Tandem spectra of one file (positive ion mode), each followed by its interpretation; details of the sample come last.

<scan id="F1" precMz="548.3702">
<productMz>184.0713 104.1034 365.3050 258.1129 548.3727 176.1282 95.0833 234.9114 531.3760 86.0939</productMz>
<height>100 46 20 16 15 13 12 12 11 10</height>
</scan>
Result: Ion formula C28H55NO7P+; adduct and structure open. Retention 6.7 min.

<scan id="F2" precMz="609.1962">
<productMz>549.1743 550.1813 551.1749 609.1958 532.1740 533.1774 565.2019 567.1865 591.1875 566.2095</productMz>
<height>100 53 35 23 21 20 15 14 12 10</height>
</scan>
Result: Precursor loses H2O to 591.1875, C2H2O to 567.1865, C2H4O2 to 549.1743. Retention 7.2 min.

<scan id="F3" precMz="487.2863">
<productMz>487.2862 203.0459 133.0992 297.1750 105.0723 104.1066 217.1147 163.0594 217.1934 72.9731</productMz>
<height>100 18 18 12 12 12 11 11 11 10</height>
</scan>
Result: By mass alone: 104.1066 C5H14NO+. Retention 5.9 min.

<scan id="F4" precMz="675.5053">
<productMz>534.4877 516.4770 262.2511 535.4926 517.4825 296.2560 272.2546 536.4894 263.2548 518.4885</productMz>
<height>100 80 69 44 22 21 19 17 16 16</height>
<annotation>"C34H64NO3+ (loss of C2H8NO4P)" "C34H62NO2+ (loss of C2H10NO5P)" "C18H32N+" "" "" "C18H34NO2+" "" "" "" ""</annotation>
</scan>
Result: Tentatively the lipid PE-Cer 34:2;O3 (C36H71N2O7P, [M+H]+). Retention 9.3 min.

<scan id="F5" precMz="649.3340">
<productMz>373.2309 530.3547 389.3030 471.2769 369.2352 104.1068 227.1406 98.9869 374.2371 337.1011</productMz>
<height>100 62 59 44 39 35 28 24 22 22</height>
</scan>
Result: By mass alone: 104.1068 C5H14NO+. Retention 6.7 min.

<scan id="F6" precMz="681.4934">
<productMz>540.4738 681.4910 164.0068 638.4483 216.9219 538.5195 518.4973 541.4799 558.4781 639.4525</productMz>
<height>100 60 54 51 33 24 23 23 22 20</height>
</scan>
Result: Tentatively the lipid PE-Cer 34:2;O2 (C36H71N2O6P, [M+Na]+). Retention 13.1 min.

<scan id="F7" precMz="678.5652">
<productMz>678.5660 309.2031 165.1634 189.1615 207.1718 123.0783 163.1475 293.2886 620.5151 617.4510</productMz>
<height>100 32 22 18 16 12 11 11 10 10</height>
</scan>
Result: Not annotated. Retention 8.8 min.

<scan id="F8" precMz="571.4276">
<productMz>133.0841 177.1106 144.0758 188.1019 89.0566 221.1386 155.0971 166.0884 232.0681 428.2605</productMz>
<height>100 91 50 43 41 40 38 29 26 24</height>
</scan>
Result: By mass alone: 144.0758 C5H10N3O2+. Retention 8.8 min.

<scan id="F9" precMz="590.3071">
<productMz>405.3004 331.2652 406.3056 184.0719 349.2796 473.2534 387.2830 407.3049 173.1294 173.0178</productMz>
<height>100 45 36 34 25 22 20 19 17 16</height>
<annotation>"C25H41O4+ (loss of C3H8NO6P)" "C22H35O2+" "" "C5H15NO4P+" "" "" "" "" "" ""</annotation>
</scan>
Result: Tentatively the lipid PS 22:3 (C28H48NO10P, [M+H]+). Retention 5.5 min.

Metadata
Source: Porites
Instrument: maXis
Study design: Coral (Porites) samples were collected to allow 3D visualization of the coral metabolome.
Sample metadata: material: coral tissue
Project: 3D Coral Metabolomics
